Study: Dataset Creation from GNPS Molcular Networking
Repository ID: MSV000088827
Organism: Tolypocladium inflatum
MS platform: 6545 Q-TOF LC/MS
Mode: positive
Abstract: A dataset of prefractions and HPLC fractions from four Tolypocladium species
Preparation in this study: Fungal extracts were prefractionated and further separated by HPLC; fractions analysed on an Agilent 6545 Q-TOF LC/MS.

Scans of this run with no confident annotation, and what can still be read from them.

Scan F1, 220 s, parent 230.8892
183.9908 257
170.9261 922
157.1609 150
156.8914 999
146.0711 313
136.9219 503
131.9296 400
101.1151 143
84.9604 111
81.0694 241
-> Reads as inorganic or metal-containing ion. A better scan would help confirm this. Estimated probability 0.78.

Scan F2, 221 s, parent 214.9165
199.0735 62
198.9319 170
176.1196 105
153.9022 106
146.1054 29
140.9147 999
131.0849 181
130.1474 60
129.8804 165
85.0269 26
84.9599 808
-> Reads as inorganic or metal-containing ion. Estimated probability 0.80.

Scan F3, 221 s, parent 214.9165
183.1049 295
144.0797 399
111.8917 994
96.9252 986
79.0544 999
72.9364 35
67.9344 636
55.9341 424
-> Reads as inorganic or metal-containing ion. Estimated probability 0.65.

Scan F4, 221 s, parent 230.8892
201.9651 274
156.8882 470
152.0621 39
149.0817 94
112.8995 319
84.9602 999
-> Reads as inorganic or metal-containing ion. Estimated probability 0.80.

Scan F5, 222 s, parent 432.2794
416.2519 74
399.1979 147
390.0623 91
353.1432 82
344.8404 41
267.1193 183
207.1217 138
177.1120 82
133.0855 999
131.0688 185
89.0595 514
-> Tentatively Nonaethylene glycol, OCCOCCOCCOCCOCCOCCOCCOCCOCCO (C18H38O10, [M+NH4]+). Class: Organooxygen compounds. Estimated probability 0.64.
Structure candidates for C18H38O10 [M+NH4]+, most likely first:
  Nonaethylene glycol, OCCOCCOCCOCCOCCOCCOCCOCCOCCO (0.64)
  other (0.36)
Assigned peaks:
  207.1217 C9H19O5+
  177.1120 C8H17O4+
  133.0855 C6H13O3+
  89.0595 C4H9O2+

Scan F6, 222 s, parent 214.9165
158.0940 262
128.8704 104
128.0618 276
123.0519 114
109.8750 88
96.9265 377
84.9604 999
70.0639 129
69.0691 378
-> Best ion formula, uncertain: C3H2Cl2N2O3P+. A better scan would help confirm this. Some main peaks are unassigned, so the spectrum may be mixed.

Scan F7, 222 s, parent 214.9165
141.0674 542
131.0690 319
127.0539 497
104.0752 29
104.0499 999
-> Best ion formula, uncertain: C3H2Cl2N2O3P+. A better scan would help confirm this. Some main peaks are unassigned, so the spectrum may be mixed.

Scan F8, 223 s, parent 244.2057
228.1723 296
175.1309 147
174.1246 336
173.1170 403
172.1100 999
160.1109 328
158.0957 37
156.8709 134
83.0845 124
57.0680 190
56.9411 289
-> Best ion formula, uncertain: C17H26N+. Some main peaks are unassigned, so the spectrum may be mixed.

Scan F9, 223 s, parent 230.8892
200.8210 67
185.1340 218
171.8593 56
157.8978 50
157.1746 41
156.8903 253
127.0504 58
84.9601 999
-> Reads as inorganic or metal-containing ion. A better scan would help confirm this. Estimated probability 0.78.

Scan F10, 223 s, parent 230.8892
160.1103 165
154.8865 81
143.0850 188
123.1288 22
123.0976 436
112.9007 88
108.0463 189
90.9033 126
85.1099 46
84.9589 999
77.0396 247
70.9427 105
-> Reads as inorganic or metal-containing ion. A better scan would help confirm this. Estimated probability 0.78.

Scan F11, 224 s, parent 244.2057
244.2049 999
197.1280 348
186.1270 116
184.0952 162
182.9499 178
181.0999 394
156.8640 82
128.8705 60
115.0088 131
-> Best ion formula, uncertain: C17H26N+. Some main peaks are unassigned, so the spectrum may be mixed.

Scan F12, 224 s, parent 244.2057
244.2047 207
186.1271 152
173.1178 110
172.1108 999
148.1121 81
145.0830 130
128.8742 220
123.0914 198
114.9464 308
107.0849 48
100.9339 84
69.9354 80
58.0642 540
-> Best ion formula, uncertain: C17H26N+. A better scan would help confirm this. Estimated probability 0.76.
Assigned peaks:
  244.2047 C17H26N+ (precursor)
  186.1271 C13H16N+ (loss of C4H10)
  172.1108 C12H14N+ (loss of C5H12)
  148.1121 C10H14N+ (loss of C7H12)
  107.0849 C8H11+
  58.0642 C3H8N+

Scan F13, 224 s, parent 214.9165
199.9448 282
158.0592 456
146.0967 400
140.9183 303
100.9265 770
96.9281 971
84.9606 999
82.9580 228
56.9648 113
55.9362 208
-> Reads as inorganic or metal-containing ion. Estimated probability 0.65.

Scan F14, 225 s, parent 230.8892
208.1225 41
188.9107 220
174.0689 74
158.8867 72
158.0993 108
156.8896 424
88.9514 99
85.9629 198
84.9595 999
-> Reads as inorganic or metal-containing ion. Estimated probability 0.65.

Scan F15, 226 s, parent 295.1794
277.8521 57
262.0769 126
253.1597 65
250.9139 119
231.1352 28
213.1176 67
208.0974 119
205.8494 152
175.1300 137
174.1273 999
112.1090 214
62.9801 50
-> Likely formula C19H22N2O ([M+H]+, ion C19H23N2O+). A better scan would help confirm this. Estimated probability 0.77.
Structure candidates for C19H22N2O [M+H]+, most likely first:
  1-anilino-3-(2,3-dimethylindol-1-yl)propan-2-ol, Cc1c(C)n(CC(O)CNc2ccccc2)c2ccccc12 (0.27)
  Cc1ccccc1NC(=O)C(C)N1CCCc2ccccc21 (0.03)
  other (0.70)
Assigned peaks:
  253.1597 C18H21O+ (loss of CH2N2)
  174.1273 C12H16N+

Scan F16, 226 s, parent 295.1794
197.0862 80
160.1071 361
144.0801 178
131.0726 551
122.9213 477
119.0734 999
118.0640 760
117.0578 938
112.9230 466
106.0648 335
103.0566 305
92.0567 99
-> Likely formula C19H22N2O ([M+H]+, ion C19H23N2O+). Estimated probability 0.82.
Structure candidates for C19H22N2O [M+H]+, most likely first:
  1-anilino-3-(2,3-dimethylindol-1-yl)propan-2-ol, Cc1c(C)n(CC(O)CNc2ccccc2)c2ccccc12 (0.38)
  Cc1ccccc1NC(=O)C(C)N1CCCc2ccccc21 (0.04)
  other (0.58)
Assigned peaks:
  144.0801 C10H10N+
  131.0726 C9H9N+•
  119.0734 C8H9N+•
  118.0640 C8H8N+
  117.0578 C8H7N+•
  106.0648 C7H8N+

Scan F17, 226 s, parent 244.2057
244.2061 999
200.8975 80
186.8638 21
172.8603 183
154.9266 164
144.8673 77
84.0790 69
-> Best ion formula, uncertain: C17H26N+. A better scan would help confirm this.

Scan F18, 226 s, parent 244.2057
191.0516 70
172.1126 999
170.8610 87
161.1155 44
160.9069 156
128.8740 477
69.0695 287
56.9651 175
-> Best ion formula, uncertain: C17H26N+. Estimated probability 0.77.
Assigned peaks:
  172.1126 C12H14N+ (loss of C5H12)
  69.0695 C5H9+

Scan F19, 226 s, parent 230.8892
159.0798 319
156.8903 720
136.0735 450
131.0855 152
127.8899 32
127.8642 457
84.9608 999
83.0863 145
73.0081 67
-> Reads as inorganic or metal-containing ion. A better scan would help confirm this. Estimated probability 0.78.

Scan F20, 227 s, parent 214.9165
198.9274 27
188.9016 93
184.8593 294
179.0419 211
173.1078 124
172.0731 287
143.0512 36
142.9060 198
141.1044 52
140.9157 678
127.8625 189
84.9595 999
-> Reads as inorganic or metal-containing ion. Estimated probability 0.65.

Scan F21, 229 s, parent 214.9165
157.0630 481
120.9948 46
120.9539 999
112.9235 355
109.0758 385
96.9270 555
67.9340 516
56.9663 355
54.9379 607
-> Reads as inorganic or metal-containing ion. Estimated probability 0.65.

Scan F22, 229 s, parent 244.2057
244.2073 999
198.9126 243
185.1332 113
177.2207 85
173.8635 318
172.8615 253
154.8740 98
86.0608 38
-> Best ion formula, uncertain: C17H26N+. A better scan would help confirm this.

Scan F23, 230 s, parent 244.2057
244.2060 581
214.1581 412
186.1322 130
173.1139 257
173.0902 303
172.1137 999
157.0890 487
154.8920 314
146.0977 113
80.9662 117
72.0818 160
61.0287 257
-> Best ion formula, uncertain: C17H26N+. A better scan would help confirm this.

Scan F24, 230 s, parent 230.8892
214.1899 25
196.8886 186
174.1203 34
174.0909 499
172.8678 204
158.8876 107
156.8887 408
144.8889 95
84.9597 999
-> Reads as inorganic or metal-containing ion. Estimated probability 0.65.

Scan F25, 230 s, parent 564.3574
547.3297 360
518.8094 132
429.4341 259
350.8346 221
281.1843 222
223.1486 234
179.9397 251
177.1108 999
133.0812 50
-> Best ion formula, uncertain: C24H54NO13+. Estimated probability 0.69.
Assigned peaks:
  547.3297 C24H51O13+ (loss of NH3)
  223.1486 C17H19+
  177.1108 C8H17O4+

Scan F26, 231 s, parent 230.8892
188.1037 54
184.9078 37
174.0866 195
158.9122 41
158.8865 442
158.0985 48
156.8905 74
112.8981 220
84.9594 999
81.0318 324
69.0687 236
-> Reads as inorganic or metal-containing ion. A better scan would help confirm this. Estimated probability 0.78.

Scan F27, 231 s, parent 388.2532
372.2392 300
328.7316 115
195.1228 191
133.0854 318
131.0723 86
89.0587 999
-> Likely Octaethylene glycol, OCCOCCOCCOCCOCCOCCOCCOCCO or a close isomer (C16H34O9, [M+NH4]+). Estimated probability 0.88.
Structure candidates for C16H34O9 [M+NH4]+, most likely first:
  Octaethylene glycol, OCCOCCOCCOCCOCCOCCOCCOCCO (0.43)
  other (0.57)
Assigned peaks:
  195.1228 C8H19O5+
  133.0854 C6H13O3+
  89.0587 C4H9O2+

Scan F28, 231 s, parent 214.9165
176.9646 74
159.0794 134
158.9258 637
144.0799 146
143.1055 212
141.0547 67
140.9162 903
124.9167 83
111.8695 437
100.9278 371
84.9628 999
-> Reads as inorganic or metal-containing ion. Estimated probability 0.65.

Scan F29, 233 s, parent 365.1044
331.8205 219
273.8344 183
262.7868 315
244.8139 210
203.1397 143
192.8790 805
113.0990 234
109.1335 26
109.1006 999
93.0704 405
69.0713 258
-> Small ions: 109.1006 C8H13+, 93.0704 C7H9+. No formula scored well. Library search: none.
